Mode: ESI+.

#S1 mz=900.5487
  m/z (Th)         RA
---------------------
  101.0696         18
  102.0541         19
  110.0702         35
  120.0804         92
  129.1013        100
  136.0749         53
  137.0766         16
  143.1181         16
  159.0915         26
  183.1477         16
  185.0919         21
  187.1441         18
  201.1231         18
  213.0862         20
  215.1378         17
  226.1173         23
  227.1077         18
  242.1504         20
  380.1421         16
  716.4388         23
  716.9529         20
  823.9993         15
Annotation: Small ions: 102.0541 C4H8NO2+, 101.0696 C4H9N2O+. No confident formula. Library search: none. RT = 6.5 min

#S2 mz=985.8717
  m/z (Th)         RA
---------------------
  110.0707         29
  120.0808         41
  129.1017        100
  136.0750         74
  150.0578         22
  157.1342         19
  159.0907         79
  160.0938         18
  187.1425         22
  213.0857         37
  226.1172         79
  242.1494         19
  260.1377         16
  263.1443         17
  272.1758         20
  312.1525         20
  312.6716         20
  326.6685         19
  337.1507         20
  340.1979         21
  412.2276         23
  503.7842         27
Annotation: Small ions: 157.1342 C8H17N2O+. No confident formula. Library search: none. RT = 6.5 min

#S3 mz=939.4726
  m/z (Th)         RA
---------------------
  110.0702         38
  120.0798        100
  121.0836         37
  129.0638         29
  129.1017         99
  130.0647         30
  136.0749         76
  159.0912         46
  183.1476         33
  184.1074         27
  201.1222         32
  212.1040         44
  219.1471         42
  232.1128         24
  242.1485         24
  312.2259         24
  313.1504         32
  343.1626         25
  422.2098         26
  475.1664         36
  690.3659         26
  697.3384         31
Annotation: Small ions: 130.0647 C9H8N+. Commonly read as 130.0647 (indole methylene), though other structures fit. No confident formula. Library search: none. RT = 6.1 min

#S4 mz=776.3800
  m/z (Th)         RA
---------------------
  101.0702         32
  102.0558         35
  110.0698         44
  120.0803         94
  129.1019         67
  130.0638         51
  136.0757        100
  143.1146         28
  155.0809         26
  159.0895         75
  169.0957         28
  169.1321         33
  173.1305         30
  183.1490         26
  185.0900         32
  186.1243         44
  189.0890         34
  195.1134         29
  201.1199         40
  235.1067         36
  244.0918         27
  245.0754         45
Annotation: Small ions: 102.0558 C4H8NO2+, 101.0702 C4H9N2O+. No confident formula. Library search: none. RT = 5.6 min

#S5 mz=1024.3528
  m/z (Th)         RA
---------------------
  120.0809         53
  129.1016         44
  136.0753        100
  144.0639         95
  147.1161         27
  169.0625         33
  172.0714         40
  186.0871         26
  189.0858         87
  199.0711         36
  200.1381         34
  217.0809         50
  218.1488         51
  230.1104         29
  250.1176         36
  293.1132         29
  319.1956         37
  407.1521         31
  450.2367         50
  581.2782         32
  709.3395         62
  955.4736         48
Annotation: No confident formula. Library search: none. RT = 6.3 min

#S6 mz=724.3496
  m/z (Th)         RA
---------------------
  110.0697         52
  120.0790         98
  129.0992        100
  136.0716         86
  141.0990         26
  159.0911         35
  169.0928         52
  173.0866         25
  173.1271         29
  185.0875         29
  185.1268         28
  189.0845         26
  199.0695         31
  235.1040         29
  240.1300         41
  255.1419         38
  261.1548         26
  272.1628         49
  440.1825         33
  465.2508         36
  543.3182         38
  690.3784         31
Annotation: No confident formula. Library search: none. RT = 5.7 min

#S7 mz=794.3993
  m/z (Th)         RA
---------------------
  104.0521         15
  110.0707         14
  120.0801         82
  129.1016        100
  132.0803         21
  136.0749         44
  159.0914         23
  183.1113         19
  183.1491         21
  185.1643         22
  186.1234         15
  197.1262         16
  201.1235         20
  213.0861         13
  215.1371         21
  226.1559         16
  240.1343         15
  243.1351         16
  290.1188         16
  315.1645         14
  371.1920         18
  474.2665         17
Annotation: No confident formula. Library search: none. RT = 5.9 min

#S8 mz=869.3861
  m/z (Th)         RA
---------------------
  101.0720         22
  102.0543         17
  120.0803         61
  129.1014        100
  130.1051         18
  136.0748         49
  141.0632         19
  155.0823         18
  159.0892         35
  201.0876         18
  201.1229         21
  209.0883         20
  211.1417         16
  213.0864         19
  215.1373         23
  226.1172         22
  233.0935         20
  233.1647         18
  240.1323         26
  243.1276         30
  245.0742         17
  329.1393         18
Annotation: Small ions: 102.0543 C4H8NO2+, 101.0720 C4H9N2O+. No confident formula. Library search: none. RT = 6.4 min

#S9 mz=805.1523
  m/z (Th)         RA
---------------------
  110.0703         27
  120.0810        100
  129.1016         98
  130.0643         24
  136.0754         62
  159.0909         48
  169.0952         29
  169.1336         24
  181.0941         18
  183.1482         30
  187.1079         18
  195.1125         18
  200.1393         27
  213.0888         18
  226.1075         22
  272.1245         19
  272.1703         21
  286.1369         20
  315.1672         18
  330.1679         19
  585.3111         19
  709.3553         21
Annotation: No confident formula. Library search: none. RT = 5.9 min

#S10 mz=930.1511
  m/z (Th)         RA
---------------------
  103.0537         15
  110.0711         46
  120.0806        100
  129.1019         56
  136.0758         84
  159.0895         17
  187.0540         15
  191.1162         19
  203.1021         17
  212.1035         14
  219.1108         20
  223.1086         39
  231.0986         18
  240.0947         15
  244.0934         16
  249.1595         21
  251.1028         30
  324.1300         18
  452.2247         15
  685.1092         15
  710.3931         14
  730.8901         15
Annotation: No confident formula. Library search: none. RT = 6.2 min

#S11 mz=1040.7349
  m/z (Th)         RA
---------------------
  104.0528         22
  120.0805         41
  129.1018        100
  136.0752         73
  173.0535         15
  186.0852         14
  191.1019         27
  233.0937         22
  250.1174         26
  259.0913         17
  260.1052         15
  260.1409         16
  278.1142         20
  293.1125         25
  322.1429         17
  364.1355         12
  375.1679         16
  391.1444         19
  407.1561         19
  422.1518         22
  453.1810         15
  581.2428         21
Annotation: No confident formula. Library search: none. RT = 6.3 min

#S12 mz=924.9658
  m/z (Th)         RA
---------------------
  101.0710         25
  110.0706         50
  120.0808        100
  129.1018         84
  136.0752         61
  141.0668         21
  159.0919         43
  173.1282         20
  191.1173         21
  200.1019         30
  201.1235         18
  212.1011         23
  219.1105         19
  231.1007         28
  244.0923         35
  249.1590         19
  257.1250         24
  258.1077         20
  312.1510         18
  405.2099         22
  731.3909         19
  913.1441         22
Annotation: Small ions: 101.0710 C4H9N2O+. No confident formula. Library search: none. RT = 6.2 min

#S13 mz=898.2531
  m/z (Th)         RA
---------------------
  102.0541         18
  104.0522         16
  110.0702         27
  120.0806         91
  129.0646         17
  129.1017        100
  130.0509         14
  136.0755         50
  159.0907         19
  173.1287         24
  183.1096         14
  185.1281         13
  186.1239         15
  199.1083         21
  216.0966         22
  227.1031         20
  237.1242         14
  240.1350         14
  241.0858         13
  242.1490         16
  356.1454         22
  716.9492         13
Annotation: Small ions: 102.0541 C4H8NO2+. No confident formula. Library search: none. RT = 6.5 min

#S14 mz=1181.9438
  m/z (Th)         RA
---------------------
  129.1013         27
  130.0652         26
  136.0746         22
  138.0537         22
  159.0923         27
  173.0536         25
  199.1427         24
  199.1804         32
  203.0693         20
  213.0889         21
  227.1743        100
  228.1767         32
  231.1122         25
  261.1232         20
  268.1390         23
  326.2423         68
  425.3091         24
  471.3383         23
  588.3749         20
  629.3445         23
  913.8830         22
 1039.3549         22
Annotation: Small ions: 173.0536 C6H9N2O4+, 130.0652 C9H8N+. Commonly read as 130.0652 (indole methylene), though other structures fit. No confident formula. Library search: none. RT = 6.1 min

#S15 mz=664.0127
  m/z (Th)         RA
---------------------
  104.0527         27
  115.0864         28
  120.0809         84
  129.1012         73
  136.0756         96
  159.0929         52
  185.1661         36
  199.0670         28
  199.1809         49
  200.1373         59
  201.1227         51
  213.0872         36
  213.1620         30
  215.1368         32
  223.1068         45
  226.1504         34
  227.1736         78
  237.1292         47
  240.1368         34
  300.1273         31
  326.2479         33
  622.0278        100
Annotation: Small ions: 115.0864 C5H11N2O+. No confident formula. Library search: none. RT = 6.3 min

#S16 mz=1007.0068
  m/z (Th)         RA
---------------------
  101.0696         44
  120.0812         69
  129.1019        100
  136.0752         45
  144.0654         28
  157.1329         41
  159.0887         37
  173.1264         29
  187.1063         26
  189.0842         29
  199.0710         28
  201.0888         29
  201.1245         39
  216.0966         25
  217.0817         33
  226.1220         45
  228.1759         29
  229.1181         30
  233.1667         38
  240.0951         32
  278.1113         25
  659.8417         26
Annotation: Small ions: 144.0654 C6H10NO3+, 101.0696 C4H9N2O+. No confident formula. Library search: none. RT = 6.4 min

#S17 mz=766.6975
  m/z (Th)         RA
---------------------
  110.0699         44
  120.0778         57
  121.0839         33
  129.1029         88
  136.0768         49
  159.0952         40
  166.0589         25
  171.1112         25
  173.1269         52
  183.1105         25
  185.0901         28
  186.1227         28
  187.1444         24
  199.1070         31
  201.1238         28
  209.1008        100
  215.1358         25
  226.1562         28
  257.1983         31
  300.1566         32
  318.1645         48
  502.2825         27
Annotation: No confident formula. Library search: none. RT = 5.8 min

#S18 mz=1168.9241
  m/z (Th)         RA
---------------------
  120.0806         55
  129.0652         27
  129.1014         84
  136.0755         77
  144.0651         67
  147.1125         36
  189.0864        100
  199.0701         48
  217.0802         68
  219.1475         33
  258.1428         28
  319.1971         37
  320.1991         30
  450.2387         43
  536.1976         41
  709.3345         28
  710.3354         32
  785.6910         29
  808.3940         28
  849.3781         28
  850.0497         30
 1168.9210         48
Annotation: Small ions: 144.0651 C6H10NO3+. No confident formula. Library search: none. RT = 6.3 min

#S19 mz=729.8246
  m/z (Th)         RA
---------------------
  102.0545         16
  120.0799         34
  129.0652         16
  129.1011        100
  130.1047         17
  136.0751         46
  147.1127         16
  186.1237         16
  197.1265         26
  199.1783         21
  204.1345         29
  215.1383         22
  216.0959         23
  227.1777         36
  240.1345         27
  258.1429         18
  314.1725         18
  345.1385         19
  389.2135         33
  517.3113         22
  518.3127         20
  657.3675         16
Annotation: Small ions: 102.0545 C4H8NO2+. No confident formula. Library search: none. RT = 5.8 min

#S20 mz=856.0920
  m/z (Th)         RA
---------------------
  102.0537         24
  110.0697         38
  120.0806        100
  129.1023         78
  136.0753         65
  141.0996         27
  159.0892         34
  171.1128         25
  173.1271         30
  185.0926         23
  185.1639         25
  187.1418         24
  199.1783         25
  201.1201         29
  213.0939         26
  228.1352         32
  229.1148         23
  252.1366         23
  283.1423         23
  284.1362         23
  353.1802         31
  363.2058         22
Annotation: Small ions: 102.0537 C4H8NO2+. No confident formula. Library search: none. RT = 5.8 min

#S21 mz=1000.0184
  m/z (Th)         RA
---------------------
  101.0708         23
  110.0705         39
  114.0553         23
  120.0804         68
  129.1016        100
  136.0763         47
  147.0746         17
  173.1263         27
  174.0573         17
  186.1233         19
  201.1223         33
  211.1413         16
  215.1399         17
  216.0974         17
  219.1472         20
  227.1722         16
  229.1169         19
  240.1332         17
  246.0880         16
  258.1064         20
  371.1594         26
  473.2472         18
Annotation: Small ions: 147.0746 C5H11N2O3+, 114.0553 C5H8NO2+, 101.0708 C4H9N2O+. No confident formula. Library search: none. RT = 6.5 min

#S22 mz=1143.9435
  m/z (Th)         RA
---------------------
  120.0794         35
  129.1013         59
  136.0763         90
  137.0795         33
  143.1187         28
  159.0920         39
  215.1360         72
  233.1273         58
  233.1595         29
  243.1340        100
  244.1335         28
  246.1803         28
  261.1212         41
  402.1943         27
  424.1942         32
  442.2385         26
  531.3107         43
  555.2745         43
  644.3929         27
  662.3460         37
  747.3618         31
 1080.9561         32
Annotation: Small ions: 143.1187 C7H15N2O+, 136.0763 C8H10NO+. Commonly read as 136.0763 (tyrosine immonium), though other structures fit. No confident formula. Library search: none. RT = 6.1 min

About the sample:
Sample origin: Homo sapiens
Instrument: maXis
Study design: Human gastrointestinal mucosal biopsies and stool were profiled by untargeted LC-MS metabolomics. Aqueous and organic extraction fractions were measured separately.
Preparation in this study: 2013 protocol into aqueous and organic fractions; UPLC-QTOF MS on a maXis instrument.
Method: aqueous extract, maXis
Material: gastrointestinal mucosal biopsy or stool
Study: Human dataset
Repository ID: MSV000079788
